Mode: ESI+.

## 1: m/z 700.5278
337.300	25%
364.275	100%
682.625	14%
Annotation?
Composition C39H75NO7P+; not identified further. Likely class: Glycerophospholipids. A better scan would help confirm this. Eluted at 1233 s.

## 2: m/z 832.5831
146.982	39% (C2H5NaO4P+)
341.306	8% (C21H41O3+)
489.240	4%
627.536	15%
649.518	100%
773.511	16% (C43H75NaO8P+ (loss of C3H9N))
832.584	4% (precursor)
Which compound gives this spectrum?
A weak lead: PC 38:4, C46H84NO8P, [M+Na]+. Eluted at 1239 s.

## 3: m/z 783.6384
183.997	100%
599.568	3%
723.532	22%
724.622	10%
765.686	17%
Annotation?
Tentative composition C45H88N2O6P+. A better scan would help confirm this. Much of the strong signal is not assigned to this ion. Eluted at 1241 s.

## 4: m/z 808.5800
146.982	55% (C2H5NaO4P+)
184.074	5%
465.240	4%
502.332	2%
603.536	31%
625.518	100%
749.512	64% (C41H75NaO8P+ (loss of C3H9N))
808.586	39% (precursor)
What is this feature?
Tentative composition C44H84NNaO8P+. Likely class: Glycerophospholipids. Eluted at 1249 s.

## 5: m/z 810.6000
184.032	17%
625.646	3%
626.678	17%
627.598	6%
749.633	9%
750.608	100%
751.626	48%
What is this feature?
Tentative composition C46H85NO8P+. Eluted at 1253 s.

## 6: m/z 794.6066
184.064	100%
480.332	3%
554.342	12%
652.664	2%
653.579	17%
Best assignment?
Tentative composition C46H85NO7P+. A better scan would help confirm this. Eluted at 1262 s.

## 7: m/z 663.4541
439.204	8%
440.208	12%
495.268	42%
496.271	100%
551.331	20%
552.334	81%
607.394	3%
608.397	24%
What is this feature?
Likely Tris(2,4-di-tert-butylphenyl)phosphate, CC(C)(C)c1ccc(OP(=O)(Oc2ccc(C(C)(C)C)cc2C(C)(C)C)Oc2ccc(C(C)(C)C)cc2C(C)(C)C)c(C(C)(C)C)c1 (C42H63O4P, [M+H]+). Eluted at 1266 s.

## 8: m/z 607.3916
383.141	3%
439.205	25% (C26H32O4P+)
495.267	100% (C30H40O4P+)
551.331	27% (C34H48O4P+ (loss of C4H8))
Identity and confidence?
Ion C38H56O4P+, likely [M+H]+ of C38H55O4P; structure open. Likely class: Organic phosphoric acids and derivatives. Eluted at 1268 s.
Structure candidates for C38H55O4P [M+H]+, most likely first: CC(C)(C)c1ccc(OP(=O)(Oc2ccc(C(C)(C)C)cc2C(C)(C)C)Oc2ccc(C(C)(C)C)cc2C(C)(C)C)cc1 (in silico), p=0.16; (2-tert-butylphenyl) bis(2,4-ditert-butylphenyl) phosphate, CC(C)(C)c1ccc(OP(=O)(Oc2ccccc2C(C)(C)C)Oc2ccc(C(C)(C)C)cc2C(C)(C)C)c(C(C)(C)C)c1, p=0.04; not listed, p=0.80

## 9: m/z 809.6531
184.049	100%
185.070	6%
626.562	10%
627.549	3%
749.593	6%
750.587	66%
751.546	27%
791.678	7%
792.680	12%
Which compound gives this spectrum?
Tentative composition C47H90N2O6P+. A better scan would help confirm this. Eluted at 1272 s.

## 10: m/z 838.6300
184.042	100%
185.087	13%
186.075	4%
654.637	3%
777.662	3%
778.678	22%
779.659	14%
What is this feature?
Tentative composition C48H89NO8P+. A better scan would help confirm this. Eluted at 1282 s.

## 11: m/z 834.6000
146.982	39% (C2H5NaO4P+)
184.074	2%
491.254	3%
629.552	23% (C41H73O4+)
651.534	100%
775.527	56% (C43H77NaO8P+ (loss of C3H9N))
834.601	33% (precursor)
Annotation?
Tentative composition C46H86NNaO8P+. Likely class: Glycerophospholipids. Eluted at 1287 s.

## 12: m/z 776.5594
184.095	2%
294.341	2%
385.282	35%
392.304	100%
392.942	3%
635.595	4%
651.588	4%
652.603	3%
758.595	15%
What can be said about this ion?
Tentative composition C45H79NO7P+. A better scan would help confirm this. Eluted at 1289 s.

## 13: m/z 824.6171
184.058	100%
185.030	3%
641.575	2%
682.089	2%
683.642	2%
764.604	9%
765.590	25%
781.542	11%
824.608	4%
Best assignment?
Tentative composition C47H87NO8P+. A better scan would help confirm this. Eluted at 1291 s.

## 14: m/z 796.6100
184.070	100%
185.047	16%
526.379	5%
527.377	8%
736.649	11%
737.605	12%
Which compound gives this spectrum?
Tentative composition C46H85NO7P+. The selected precursor is its M+2 isotope peak. Eluted at 1291 s.

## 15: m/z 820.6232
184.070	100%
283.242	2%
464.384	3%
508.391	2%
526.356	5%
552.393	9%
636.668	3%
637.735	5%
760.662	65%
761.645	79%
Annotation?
Composition C48H87NO7P+; not identified further. Eluted at 1294 s.

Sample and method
Instrument: LTQ Velos ETD
Method: LC-MS/MS lipidomics positive mode
Run type: pooled QC
Study: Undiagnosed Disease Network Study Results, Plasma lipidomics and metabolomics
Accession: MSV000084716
